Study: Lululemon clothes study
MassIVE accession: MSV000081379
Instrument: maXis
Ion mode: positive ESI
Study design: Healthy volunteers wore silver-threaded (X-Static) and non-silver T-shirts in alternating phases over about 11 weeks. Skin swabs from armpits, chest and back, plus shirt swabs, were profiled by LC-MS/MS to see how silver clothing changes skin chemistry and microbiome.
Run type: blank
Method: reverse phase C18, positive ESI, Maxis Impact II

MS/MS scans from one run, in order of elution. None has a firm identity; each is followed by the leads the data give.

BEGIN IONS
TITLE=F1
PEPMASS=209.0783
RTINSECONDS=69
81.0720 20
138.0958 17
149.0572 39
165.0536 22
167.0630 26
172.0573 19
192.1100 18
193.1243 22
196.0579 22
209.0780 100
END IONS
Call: Tentative composition C9H14NaO4+.

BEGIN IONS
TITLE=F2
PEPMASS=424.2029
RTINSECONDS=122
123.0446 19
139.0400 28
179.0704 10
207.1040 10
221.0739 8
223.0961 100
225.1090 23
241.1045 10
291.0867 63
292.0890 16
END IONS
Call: Tentative composition C20H32NaO8+. The selected precursor is its M+1 isotope peak.

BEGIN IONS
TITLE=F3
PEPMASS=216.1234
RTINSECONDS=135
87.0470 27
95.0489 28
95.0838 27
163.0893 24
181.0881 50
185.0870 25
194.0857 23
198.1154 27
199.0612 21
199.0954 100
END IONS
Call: Tentative composition C10H18NO4+.

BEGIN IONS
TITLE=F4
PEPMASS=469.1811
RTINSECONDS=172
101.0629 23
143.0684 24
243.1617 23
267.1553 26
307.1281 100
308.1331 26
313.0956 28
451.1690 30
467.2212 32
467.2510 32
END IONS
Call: Mass differences fit H2O to 451.1690, C6H10O5 to 307.1281.

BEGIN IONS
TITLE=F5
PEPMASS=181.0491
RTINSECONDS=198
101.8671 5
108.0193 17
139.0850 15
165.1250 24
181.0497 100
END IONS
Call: Tentative composition C9H9O4+. May be an in-source fragment.

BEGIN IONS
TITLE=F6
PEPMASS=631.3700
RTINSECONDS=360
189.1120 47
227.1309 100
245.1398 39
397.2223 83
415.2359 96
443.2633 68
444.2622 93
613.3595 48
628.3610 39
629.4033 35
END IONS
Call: Ranked ion formulas (unconfirmed): C33H51N4O8+ (79% of fragment height). Mass differences fit H2O to 613.3595.

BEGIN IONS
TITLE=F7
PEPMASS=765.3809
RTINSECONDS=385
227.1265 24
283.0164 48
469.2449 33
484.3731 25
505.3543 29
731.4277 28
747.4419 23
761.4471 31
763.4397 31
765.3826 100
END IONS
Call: Probably PI 25:1;O2, C34H63O15P, as [M+Na]+. Another ion of the same compound would help confirm this.

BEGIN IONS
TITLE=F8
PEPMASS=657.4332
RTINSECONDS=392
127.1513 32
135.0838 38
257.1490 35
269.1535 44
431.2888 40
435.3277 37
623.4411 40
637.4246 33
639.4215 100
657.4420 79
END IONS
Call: Mass differences fit H2O to 639.4215, HF to 637.4246, H2S to 623.4411.

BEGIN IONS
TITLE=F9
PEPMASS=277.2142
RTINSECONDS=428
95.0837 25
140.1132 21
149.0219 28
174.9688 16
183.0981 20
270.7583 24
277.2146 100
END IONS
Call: Ion formula C16H30NaO2+; adduct and structure open. Another ion of the same compound would help confirm this.

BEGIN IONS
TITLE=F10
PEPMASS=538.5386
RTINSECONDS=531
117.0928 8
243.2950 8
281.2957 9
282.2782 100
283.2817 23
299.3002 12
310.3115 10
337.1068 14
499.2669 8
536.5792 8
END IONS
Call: Tentative composition C34H69N2O2+. The selected precursor is its M+1 isotope peak.
